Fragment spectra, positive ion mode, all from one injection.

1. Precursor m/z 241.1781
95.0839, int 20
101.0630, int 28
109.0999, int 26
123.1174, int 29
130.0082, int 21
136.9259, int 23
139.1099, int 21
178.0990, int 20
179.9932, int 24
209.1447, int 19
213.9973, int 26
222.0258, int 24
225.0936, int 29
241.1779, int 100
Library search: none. Formula: undetermined. Elutes at 334 s.

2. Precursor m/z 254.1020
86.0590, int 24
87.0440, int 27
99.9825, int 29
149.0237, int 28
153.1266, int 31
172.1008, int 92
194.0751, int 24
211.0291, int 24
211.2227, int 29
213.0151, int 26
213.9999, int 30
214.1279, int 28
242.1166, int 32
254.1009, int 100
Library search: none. Formula: undetermined. Small ions: 87.0440 C4H7O2+, 86.0590 C4H8NO+. Elutes at 292 s.

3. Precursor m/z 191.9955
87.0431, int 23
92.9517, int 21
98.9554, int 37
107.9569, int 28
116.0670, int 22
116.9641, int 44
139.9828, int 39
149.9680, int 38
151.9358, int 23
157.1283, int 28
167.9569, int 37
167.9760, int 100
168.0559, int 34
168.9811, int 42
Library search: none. Formula: undetermined. Precursor loses C2H5NO2 to 116.9641. Elutes at 210 s.

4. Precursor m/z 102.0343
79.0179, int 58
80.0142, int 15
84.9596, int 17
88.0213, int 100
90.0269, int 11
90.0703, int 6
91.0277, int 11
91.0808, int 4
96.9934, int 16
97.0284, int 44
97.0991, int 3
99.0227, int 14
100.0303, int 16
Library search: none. Formula: undetermined. Elutes at 230 s.

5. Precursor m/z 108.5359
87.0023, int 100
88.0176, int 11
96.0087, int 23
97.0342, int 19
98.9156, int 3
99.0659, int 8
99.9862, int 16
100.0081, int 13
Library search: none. Formula: undetermined. Elutes at 127 s.

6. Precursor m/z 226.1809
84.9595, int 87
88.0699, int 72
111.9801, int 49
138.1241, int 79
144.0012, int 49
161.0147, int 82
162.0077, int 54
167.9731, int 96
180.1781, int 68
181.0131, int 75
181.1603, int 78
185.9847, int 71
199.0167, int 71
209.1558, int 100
The ion is C13H24NO2+. Much of the strong signal is not assigned to this ion. Elutes at 251 s.

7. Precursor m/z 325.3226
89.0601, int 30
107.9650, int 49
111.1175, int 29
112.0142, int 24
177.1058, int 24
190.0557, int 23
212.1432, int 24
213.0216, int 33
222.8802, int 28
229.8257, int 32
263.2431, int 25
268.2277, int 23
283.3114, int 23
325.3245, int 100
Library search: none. Formula: undetermined. Precursor loses C2H2O to 283.3114. Small ions: 111.1175 C8H15+, 89.0601 C4H9O2+. Possible markers: 89.0601 (polyethylene glycol unit). Elutes at 394 s.

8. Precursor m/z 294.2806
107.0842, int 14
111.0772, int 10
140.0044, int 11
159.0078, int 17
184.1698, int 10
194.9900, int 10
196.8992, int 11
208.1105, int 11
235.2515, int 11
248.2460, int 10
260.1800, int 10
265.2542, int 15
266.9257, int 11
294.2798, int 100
Ion formula probably C19H36NO+. Elutes at 321 s.

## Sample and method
Acquired on: maXis
Method: C18 reversed-phase, positive mode, maXis
Run type: blank
Study: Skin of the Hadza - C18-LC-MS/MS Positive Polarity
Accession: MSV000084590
